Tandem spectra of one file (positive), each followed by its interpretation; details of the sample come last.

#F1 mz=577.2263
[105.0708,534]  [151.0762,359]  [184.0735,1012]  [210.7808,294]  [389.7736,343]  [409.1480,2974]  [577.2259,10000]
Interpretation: Tentative formulas, best first: C27H38NaO12+ 0.44. By mass alone: 151.0762 C9H11O2+, 105.0708 C8H9+. It comes off at 4.1 min.

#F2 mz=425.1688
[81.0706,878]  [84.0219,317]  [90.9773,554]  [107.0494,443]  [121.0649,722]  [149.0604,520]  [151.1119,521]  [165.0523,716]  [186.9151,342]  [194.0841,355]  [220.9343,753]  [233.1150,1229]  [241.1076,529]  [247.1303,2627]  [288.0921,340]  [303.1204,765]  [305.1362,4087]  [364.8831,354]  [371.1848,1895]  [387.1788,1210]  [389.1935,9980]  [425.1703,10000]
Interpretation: Precursor loses HCl to 389.1935. By mass alone: 151.1119 C10H15O+, 121.0649 C8H9O+, 81.0706 C6H9+. It comes off at 4.1 min.

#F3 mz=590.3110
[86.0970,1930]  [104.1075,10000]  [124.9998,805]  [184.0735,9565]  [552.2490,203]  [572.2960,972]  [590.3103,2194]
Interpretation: Tentative composition C28H49NO10P+. Estimated probability 0.75. It comes off at 4.1 min.
Fragment ions: m/z 86.0970 C5H12N+ | m/z 104.1075 C5H14NO+ | m/z 124.9998 C2H6O4P+ | m/z 184.0735 C5H15NO4P+ | m/z 590.3103 C28H49NO10P+ (precursor)

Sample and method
Source: Stachytarpheta cayennensis
Acquired on: Q Exactive
Material: plant
Latitude and longitude as deposited: 21.64 N, 158.07 W
Extract: methanol-water (4:1)
Method: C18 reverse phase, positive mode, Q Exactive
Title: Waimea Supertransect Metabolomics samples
